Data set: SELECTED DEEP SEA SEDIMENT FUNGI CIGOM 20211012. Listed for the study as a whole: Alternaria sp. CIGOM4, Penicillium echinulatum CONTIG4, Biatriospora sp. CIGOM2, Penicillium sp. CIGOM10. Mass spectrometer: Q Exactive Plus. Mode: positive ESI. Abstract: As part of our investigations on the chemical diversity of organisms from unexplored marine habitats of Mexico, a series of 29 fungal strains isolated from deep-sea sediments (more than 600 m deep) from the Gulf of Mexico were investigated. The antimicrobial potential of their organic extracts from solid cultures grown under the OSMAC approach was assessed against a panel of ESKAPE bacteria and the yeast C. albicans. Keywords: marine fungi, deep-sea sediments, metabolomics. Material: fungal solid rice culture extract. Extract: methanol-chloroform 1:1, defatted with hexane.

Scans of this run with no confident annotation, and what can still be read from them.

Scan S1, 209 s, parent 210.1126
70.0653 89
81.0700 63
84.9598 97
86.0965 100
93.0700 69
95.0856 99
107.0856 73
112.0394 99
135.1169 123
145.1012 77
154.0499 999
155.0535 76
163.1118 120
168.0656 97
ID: C11H16NO3+; most likely C11H15NO3 as [M+H]+. No structure assigned.
Peak assignments: 168.0656 = C8H10NO3+; 154.0499 = C7H8NO3+; 135.1169 = C10H15+; 112.0394 = C5H6NO2+; 107.0856 = C8H11+; 95.0856 = C7H11+; 93.0700 = C7H9+; 86.0965 = C5H12N+; 81.0700 = C6H9+; 70.0653 = C4H8N+

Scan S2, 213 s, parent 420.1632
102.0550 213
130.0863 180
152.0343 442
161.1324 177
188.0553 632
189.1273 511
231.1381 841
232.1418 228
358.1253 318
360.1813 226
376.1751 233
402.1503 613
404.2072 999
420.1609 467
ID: C19H27NNaO8+; most likely C19H27NO8 as [M+Na]+. No structure assigned. This ion alone may not settle the call.
Peak assignments: 420.1609 = C19H27NNaO8+ (precursor); 358.1253 = C17H21NNaO6+; 231.1381 = C15H19O2+; 189.1273 = C13H17O+; 188.0553 = C7H10NO5+; 152.0343 = C7H6NO3+; 130.0863 = C6H12NO2+; 102.0550 = C4H8NO2+

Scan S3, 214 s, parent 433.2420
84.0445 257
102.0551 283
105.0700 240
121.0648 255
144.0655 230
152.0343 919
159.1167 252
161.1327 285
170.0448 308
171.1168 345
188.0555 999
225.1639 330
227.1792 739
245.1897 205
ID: Low-mass fragments fit 171.1168 C13H15+, 170.0448 C7H8NO4+, 144.0655 C6H10NO3+, 121.0648 C8H9O+, 105.0700 C8H9+, 102.0551 C4H8NO2+, 84.0445 C4H6NO+. Commonly read as 84.0445 (glutamate or glutamine fragment), though other structures fit.

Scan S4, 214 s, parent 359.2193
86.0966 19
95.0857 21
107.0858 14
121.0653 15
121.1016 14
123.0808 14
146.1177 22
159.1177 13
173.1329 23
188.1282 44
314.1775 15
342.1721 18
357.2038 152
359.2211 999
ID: Low-mass fragments fit 173.1329 C13H17+, 146.1177 C7H16NO2+, 123.0808 C8H11O+, 121.1016 C9H13+, 121.0653 C8H9O+, 107.0858 C8H11+, 95.0857 C7H11+, 86.0966 C5H12N+.

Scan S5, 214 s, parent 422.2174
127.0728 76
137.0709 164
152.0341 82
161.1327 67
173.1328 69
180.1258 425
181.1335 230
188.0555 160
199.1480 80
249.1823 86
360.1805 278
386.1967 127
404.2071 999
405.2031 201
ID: Tentative composition C22H32NO7+.
Peak assignments: 404.2071 = C22H30NO6+; 386.1967 = C22H28NO5+; 360.1805 = C20H26NO5+; 199.1480 = C15H19+; 188.0555 = C7H10NO5+; 173.1328 = C13H17+; 152.0341 = C7H6NO3+

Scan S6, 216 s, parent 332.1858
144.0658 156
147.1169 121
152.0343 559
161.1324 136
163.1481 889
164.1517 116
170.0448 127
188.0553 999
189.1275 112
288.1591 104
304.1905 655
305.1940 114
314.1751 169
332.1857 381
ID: Composition C19H26NO4+; not identified further.
Peak assignments: 332.1857 = C19H26NO4+ (precursor); 314.1751 = C19H24NO3+; 304.1905 = C18H26NO3+; 288.1591 = C17H22NO3+; 189.1275 = C13H17O+; 170.0448 = C7H8NO4+; 163.1481 = C12H19+; 152.0343 = C7H6NO3+; 147.1169 = C11H15+; 144.0658 = C6H10NO3+

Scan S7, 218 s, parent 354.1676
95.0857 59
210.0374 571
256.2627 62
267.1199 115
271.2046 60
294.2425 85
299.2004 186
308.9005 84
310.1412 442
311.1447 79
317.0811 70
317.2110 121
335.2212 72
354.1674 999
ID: Composition C19H25NNaO4+; not identified further. This ion alone may not settle the call.

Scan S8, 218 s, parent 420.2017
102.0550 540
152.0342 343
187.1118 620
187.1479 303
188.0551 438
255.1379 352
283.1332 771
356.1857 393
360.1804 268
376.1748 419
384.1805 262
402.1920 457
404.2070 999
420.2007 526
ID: Composition C22H30NO7+; not identified further.
Peak assignments: 420.2007 = C22H30NO7+ (precursor); 402.1920 = C22H28NO6+; 384.1805 = C22H26NO5+; 376.1748 = C20H26NO6+; 360.1804 = C20H26NO5+; 356.1857 = C21H26NO4+; 283.1332 = C18H19O3+; 255.1379 = C17H19O2+; 188.0551 = C7H10NO5+; 187.1479 = C14H19+; 187.1118 = C13H15O+; 152.0342 = C7H6NO3+; 102.0550 = C4H8NO2+

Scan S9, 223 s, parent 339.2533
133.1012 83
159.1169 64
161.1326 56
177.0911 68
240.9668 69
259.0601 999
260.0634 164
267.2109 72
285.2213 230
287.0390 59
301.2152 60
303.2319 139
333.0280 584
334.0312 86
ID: Tentative composition C20H35O4+. Some main peaks are unassigned, so the spectrum may be mixed.

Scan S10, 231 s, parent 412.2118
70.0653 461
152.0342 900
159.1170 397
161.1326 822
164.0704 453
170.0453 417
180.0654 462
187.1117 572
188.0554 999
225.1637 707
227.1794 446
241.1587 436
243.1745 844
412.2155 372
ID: C24H30NO5+; most likely C24H29NO5 as [M+H]+. No structure assigned.
Peak assignments: 412.2155 = C24H30NO5+ (precursor); 243.1745 = C17H23O+; 241.1587 = C17H21O+; 227.1794 = C17H23+; 225.1637 = C17H21+; 188.0554 = C7H10NO5+; 187.1117 = C13H15O+; 180.0654 = C9H10NO3+; 170.0453 = C7H8NO4+; 164.0704 = C9H10NO2+; 152.0342 = C7H6NO3+; 70.0653 = C4H8N+

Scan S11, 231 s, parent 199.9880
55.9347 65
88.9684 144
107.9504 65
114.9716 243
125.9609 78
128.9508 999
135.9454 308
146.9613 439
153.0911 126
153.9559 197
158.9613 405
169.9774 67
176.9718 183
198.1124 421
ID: Reads as inorganic or metal-containing ion.

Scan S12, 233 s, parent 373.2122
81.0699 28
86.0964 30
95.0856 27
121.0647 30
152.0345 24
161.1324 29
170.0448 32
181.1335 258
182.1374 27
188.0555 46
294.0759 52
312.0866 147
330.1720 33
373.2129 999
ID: Low-mass fragments fit 170.0448 C7H8NO4+, 121.0647 C8H9O+, 95.0856 C7H11+, 86.0964 C5H12N+, 81.0699 C6H9+.

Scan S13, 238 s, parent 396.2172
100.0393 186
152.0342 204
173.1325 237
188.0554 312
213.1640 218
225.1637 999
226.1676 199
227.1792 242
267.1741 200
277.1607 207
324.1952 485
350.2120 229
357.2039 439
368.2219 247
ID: Tentative composition C24H30NO4+.
Peak assignments: 368.2219 = C23H30NO3+; 350.2120 = C23H28NO2+; 324.1952 = C21H26NO2+; 267.1741 = C19H23O+; 227.1792 = C17H23+; 225.1637 = C17H21+; 213.1640 = C16H21+; 173.1325 = C13H17+; 152.0342 = C7H6NO3+; 100.0393 = C4H6NO2+

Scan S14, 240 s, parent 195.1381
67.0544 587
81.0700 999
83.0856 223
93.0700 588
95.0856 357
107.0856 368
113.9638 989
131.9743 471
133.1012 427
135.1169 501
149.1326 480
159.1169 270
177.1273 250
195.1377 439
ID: Precursor loses H2O to 177.1273, CH2O2 to 149.1326, C2H4O2 to 135.1169. Low-mass fragments fit 149.1326 C11H17+, 135.1169 C10H15+, 133.1012 C10H13+, 107.0856 C8H11+, 95.0856 C7H11+, 93.0700 C7H9+, 83.0856 C6H11+, 81.0700 C6H9+, 67.0544 C5H7+.

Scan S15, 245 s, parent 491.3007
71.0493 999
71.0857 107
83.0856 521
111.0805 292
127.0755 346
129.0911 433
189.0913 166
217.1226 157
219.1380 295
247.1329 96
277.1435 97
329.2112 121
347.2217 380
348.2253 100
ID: Tentative composition C28H43O7+.
Peak assignments: 347.2217 = C21H31O4+; 329.2112 = C21H29O3+; 277.1435 = C16H21O4+; 247.1329 = C15H19O3+; 219.1380 = C14H19O2+; 217.1226 = C14H17O2+; 189.0913 = C12H13O2+; 129.0911 = C7H13O2+; 127.0755 = C7H11O2+; 111.0805 = C7H11O+; 83.0856 = C6H11+; 71.0857 = C5H11+; 71.0493 = C4H7O+

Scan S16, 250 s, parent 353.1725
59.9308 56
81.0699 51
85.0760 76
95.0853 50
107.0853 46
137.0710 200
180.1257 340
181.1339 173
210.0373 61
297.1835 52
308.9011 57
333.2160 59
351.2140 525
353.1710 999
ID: Low-mass fragments fit 137.0710 C7H9N2O+, 107.0853 C8H11+, 95.0853 C7H11+, 85.0760 C4H9N2+, 81.0699 C6H9+.

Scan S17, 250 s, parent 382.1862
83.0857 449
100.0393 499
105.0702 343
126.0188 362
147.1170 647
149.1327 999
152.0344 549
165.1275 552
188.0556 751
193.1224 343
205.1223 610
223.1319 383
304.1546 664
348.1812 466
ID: Tentative composition C19H28NO7+.
Peak assignments: 304.1546 = C17H22NO4+; 205.1223 = C13H17O2+; 193.1224 = C12H17O2+; 188.0556 = C7H10NO5+; 165.1275 = C11H17O+; 152.0344 = C7H6NO3+; 149.1327 = C11H17+; 147.1170 = C11H15+; 126.0188 = C5H4NO3+; 105.0702 = C8H9+; 100.0393 = C4H6NO2+; 83.0857 = C6H11+

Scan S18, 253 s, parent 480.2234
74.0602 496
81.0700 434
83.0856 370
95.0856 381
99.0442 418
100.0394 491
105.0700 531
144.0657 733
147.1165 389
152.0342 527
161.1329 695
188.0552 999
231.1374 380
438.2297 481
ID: Tentative composition C24H34NO9+.
Peak assignments: 231.1374 = C15H19O2+; 188.0552 = C7H10NO5+; 152.0342 = C7H6NO3+; 147.1165 = C11H15+; 144.0657 = C6H10NO3+; 105.0700 = C8H9+; 100.0394 = C4H6NO2+; 99.0442 = C5H7O2+; 95.0856 = C7H11+; 83.0856 = C6H11+; 81.0700 = C6H9+; 74.0602 = C3H8NO+

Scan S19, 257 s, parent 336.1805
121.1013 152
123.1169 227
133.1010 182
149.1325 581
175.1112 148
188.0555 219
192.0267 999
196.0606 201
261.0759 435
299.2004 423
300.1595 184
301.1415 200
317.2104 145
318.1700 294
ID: Tentative composition C18H26NO5+.
Peak assignments: 318.1700 = C18H24NO4+; 300.1595 = C18H22NO3+; 196.0606 = C9H10NO4+; 188.0555 = C7H10NO5+; 175.1112 = C12H15O+; 149.1325 = C11H17+; 133.1010 = C10H13+; 123.1169 = C9H15+; 121.1013 = C9H13+

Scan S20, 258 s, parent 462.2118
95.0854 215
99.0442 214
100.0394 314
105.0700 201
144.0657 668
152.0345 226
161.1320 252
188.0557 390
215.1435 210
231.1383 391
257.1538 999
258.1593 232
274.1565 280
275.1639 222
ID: Tentative composition C24H32NO8+.
Peak assignments: 275.1639 = C17H23O3+; 274.1565 = C17H22O3+•; 257.1538 = C17H21O2+; 231.1383 = C15H19O2+; 215.1435 = C15H19O+; 188.0557 = C7H10NO5+; 152.0345 = C7H6NO3+; 144.0657 = C6H10NO3+; 105.0700 = C8H9+; 100.0394 = C4H6NO2+; 99.0442 = C5H7O2+; 95.0854 = C7H11+

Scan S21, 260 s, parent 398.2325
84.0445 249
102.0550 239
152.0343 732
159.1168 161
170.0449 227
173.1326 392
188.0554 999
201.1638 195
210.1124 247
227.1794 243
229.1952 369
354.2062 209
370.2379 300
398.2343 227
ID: C24H32NO4+; most likely C24H31NO4 as [M+H]+. No structure assigned.
Candidates for C24H31NO4 [M+H]+, with the chance of each: Altercrasin E, CC=CC1C=C2C=CC3CC(C)CCC3C2(C)C(=O)C12C(=O)NC(C(C)O)C2=O: 0.15; CC=CC=CC1C=CC2CC(C)C=CC2C1(C)C(O)=C1C(=O)NC(C(C)O)C1=O (in silico): 0.10; not listed: 0.75
Peak assignments: 398.2343 = C24H32NO4+ (precursor); 370.2379 = C23H32NO3+; 354.2062 = C22H28NO3+; 229.1952 = C17H25+; 227.1794 = C17H23+; 210.1124 = C11H16NO3+; 201.1638 = C15H21+; 173.1326 = C13H17+; 170.0449 = C7H8NO4+; 152.0343 = C7H6NO3+; 102.0550 = C4H8NO2+; 84.0445 = C4H6NO+

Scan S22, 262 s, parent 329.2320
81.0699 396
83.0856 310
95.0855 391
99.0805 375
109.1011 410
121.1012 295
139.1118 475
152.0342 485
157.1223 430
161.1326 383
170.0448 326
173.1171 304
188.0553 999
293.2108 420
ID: Tentative composition C18H33O5+. This ion alone may not settle the call.
Peak assignments: 293.2108 = C18H29O3+; 173.1171 = C9H17O3+; 157.1223 = C9H17O2+; 139.1118 = C9H15O+; 121.1012 = C9H13+; 109.1011 = C8H13+; 99.0805 = C6H11O+; 95.0855 = C7H11+; 83.0856 = C6H11+; 81.0699 = C6H9+

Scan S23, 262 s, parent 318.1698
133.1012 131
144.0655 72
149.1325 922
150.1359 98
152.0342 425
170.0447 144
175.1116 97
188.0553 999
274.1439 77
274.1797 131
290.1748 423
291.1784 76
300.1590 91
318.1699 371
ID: Composition C18H24NO4+; not identified further.
Peak assignments: 318.1699 = C18H24NO4+ (precursor); 300.1590 = C18H22NO3+; 290.1748 = C17H24NO3+; 274.1797 = C17H24NO2+; 274.1439 = C16H20NO3+; 175.1116 = C12H15O+; 170.0447 = C7H8NO4+; 152.0342 = C7H6NO3+; 149.1325 = C11H17+; 144.0655 = C6H10NO3+; 133.1012 = C10H13+

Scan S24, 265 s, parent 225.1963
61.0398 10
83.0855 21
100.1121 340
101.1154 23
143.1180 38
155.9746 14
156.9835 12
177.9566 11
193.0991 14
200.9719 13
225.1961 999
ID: [M+H]+ of C13H24N2O; best candidate, uncertain: Dicyclohexylurea, O=C(NC1CCCCC1)NC1CCCCC1. This spectrum alone may not be enough to confirm it.
Candidates for C13H24N2O [M+H]+, with the chance of each: Dicyclohexylurea, O=C(NC1CCCCC1)NC1CCCCC1: 0.62; not listed: 0.38
Peak assignments: 225.1961 = C13H25N2O+ (precursor); 143.1180 = C7H15N2O+; 100.1121 = C6H14N+; 83.0855 = C6H11+

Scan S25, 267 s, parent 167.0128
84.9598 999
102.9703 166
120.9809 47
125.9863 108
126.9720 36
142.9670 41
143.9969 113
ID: Reads as inorganic or metal-containing ion.

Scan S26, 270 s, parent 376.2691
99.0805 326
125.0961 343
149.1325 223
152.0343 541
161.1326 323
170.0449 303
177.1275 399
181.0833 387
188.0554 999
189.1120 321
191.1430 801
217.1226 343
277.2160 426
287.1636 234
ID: Tentative composition C19H38NO6+.
Peak assignments: 277.2160 = C18H29O2+; 191.1430 = C13H19O+; 189.1120 = C9H17O4+; 188.0554 = C7H10NO5+; 177.1275 = C12H17O+; 170.0449 = C7H8NO4+; 152.0343 = C7H6NO3+; 149.1325 = C11H17+; 125.0961 = C8H13O+; 99.0805 = C6H11O+

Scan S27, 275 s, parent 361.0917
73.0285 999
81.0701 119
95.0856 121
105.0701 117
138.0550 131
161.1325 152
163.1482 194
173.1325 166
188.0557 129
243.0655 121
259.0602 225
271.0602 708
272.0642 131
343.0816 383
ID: Tentative composition C18H17O8+.
Peak assignments: 343.0816 = C18H15O7+; 271.0602 = C15H11O5+; 259.0602 = C14H11O5+; 243.0655 = C14H11O4+; 105.0701 = C8H9+; 95.0856 = C7H11+; 81.0701 = C6H9+; 73.0285 = C3H5O2+

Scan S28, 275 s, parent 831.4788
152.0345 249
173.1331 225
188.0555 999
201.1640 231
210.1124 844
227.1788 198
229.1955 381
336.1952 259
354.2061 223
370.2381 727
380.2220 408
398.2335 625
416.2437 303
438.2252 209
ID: Low-mass fragments fit 173.1331 C13H17+.

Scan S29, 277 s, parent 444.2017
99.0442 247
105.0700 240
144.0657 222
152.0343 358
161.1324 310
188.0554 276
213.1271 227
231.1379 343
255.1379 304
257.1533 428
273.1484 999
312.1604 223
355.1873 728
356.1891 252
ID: Tentative composition C24H30NO7+.
Candidates for C24H29NO7 [M+H]+, with the chance of each: CC12CC34CCC(=O)C(C)(CCC(=O)Nc5c(O)ccc(C(=O)O)c5O)C3C(CC1C4)O2: 0.15; platencin A4, CC1(O)CC23C=CC(=O)C(C)(CCC(=O)Nc4c(O)ccc(C(=O)O)c4O)C2CC1CC3: 0.07; not listed: 0.78
Peak assignments: 312.1604 = C19H22NO3+; 273.1484 = C17H21O3+; 257.1533 = C17H21O2+; 255.1379 = C17H19O2+; 231.1379 = C15H19O2+; 213.1271 = C15H17O+; 188.0554 = C7H10NO5+; 152.0343 = C7H6NO3+; 144.0657 = C6H10NO3+; 105.0700 = C8H9+; 99.0442 = C5H7O2+
